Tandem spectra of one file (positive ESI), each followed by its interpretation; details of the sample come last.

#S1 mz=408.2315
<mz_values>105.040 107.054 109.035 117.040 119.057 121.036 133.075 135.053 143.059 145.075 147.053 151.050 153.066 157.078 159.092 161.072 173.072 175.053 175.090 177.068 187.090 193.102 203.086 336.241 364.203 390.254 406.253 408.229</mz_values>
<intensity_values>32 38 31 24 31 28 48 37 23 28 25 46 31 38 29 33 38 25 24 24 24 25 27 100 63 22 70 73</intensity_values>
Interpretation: Low-mass fragments fit 153.066 C7H9N2O2+, 151.050 C7H7N2O2+. Eluted at 0.3 min.

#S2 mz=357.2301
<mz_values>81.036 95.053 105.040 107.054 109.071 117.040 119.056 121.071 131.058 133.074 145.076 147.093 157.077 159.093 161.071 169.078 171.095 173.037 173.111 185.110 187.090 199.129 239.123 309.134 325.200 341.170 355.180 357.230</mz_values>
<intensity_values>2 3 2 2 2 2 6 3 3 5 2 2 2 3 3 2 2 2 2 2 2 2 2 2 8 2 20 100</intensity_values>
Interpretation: No annotation. Eluted at 5.0 min.

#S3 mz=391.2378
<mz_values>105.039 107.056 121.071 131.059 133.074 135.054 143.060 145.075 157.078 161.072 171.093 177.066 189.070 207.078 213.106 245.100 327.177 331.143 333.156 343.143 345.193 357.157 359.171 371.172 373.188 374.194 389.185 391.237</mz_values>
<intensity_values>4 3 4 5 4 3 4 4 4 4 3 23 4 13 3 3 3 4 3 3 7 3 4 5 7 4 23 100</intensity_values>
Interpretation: Unknown. Eluted at 1.9 min.

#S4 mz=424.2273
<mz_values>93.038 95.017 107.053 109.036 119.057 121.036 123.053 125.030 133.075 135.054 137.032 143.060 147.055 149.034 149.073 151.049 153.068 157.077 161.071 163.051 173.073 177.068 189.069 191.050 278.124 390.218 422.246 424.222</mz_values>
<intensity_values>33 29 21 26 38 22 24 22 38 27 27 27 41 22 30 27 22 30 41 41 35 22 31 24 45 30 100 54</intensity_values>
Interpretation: Low-mass fragments fit 149.034 C7H5N2O2+. Eluted at 0.3 min.

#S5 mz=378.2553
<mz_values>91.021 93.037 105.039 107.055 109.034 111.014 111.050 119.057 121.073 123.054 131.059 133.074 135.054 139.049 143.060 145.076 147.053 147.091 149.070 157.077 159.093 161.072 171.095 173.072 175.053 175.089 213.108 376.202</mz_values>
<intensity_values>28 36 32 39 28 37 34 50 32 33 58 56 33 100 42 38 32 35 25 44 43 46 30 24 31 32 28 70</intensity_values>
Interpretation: Unassigned. Eluted at 0.9 min.

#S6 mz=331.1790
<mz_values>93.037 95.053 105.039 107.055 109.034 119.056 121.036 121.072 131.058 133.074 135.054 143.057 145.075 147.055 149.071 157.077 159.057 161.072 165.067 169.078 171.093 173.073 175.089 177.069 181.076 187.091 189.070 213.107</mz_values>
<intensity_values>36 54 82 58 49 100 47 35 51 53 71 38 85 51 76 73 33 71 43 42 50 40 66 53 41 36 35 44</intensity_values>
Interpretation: Low-mass fragments fit 147.055 C8H7N2O+. Eluted at 0.9 min.

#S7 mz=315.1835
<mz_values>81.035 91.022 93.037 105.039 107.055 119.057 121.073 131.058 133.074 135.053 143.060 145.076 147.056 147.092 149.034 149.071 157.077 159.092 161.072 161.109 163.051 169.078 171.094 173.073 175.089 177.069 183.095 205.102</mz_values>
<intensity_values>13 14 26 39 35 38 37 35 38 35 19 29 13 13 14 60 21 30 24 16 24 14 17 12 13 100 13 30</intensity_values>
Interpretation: No annotation. Eluted at 4.7 min.

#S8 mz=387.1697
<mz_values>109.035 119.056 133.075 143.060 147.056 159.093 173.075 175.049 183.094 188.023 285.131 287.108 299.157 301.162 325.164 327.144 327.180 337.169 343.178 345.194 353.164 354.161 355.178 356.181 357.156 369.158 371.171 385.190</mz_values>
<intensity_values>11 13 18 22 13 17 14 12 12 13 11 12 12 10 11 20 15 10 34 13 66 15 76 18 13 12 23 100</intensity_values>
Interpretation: Losses from the precursor: H2O to 369.158, CO2 to 343.178. Eluted at 3.6 min.

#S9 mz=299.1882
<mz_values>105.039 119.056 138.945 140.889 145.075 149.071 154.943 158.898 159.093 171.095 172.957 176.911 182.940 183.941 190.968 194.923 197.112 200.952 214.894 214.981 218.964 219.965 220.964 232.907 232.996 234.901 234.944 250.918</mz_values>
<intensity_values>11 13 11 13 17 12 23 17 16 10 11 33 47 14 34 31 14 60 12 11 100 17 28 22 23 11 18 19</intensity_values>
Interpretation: Likely inorganic or metal-containing ion. Estimated probability 0.80. Eluted at 0.2 min.

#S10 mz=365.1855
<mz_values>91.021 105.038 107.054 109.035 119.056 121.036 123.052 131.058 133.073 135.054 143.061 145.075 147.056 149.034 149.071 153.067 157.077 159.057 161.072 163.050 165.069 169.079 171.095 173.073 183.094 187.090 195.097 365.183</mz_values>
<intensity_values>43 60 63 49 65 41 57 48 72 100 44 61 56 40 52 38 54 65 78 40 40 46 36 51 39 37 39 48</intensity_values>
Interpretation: Low-mass fragments fit 149.034 C7H5N2O2+. Eluted at 0.5 min.

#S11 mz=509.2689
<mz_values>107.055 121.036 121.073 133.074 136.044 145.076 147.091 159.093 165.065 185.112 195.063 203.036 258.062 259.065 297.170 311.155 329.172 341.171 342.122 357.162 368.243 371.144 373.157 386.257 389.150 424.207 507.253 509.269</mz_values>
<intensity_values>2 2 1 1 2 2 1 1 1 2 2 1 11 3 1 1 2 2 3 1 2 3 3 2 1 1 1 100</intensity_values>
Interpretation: No annotation. Eluted at 4.4 min.

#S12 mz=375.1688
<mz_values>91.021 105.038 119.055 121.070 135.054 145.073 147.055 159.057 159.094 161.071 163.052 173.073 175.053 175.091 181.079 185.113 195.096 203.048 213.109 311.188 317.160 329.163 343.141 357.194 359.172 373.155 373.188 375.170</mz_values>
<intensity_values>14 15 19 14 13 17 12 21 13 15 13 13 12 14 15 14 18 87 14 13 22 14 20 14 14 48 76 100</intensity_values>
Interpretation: Losses from the precursor: CH4O to 343.141, CH2O2 to 329.163. Low-mass fragments fit 147.055 C8H7N2O+. Eluted at 1.3 min.

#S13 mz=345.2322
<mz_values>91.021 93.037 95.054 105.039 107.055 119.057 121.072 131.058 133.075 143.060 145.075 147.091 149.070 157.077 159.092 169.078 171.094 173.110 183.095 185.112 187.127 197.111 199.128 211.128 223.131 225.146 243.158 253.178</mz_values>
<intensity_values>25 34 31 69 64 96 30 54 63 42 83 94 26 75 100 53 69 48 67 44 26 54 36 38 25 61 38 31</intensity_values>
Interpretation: Unknown. Eluted at 5.1 min.

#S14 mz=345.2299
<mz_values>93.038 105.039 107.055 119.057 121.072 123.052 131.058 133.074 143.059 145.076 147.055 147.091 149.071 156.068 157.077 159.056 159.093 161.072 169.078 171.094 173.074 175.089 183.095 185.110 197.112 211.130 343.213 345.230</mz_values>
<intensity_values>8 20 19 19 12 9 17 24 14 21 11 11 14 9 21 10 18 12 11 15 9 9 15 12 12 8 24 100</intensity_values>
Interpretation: No confident match or formula. Eluted at 4.5 min.

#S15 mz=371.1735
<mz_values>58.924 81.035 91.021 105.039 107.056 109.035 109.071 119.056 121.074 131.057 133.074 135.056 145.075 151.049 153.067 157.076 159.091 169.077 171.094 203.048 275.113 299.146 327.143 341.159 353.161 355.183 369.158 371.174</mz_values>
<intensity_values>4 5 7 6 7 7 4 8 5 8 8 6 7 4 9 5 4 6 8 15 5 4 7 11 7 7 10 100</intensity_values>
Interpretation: Losses from the precursor: H2O to 353.161. Eluted at 1.3 min.

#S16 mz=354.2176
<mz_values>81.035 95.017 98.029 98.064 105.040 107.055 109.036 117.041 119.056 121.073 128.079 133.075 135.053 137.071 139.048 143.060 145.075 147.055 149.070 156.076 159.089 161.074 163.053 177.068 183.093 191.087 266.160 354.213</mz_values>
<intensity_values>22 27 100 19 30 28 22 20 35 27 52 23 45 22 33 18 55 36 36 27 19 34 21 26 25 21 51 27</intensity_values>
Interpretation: Low-mass fragments fit 156.076 C6H10N3O2+, 137.071 C7H9N2O+. Eluted at 0.3 min.

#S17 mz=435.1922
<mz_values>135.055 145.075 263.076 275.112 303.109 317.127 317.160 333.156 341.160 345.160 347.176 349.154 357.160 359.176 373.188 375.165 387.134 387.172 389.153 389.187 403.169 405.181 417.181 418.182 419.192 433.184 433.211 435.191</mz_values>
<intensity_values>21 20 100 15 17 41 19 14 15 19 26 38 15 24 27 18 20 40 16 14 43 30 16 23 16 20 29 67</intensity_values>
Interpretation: Tentative composition C25H27N2O5+. Eluted at 1.1 min.

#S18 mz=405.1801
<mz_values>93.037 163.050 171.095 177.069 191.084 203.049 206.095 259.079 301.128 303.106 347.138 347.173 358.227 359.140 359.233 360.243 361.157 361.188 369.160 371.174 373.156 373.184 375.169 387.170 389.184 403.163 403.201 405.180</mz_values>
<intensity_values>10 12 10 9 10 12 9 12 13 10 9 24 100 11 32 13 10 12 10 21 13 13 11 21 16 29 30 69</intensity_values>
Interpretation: Losses from the precursor: H2O to 387.170, CH2O to 375.169. Eluted at 1.1 min.

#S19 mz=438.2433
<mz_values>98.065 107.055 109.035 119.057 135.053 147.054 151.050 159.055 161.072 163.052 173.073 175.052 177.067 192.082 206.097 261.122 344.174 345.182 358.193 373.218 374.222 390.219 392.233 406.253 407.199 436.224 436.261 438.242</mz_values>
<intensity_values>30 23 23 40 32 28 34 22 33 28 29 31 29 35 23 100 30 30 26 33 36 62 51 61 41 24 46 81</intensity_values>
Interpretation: Low-mass fragments fit 151.050 C7H7N2O2+. Eluted at 0.4 min.

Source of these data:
Organism or sample type: Lobophytum sp.
Acquired on: maXis
Study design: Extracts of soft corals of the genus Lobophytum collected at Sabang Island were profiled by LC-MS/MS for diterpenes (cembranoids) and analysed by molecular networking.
Material: soft coral extract
Dataset: Soft Coral Lobophytum in Sabang Island 2020
Tags: Soft Coral, Diterpene, Cembranoids
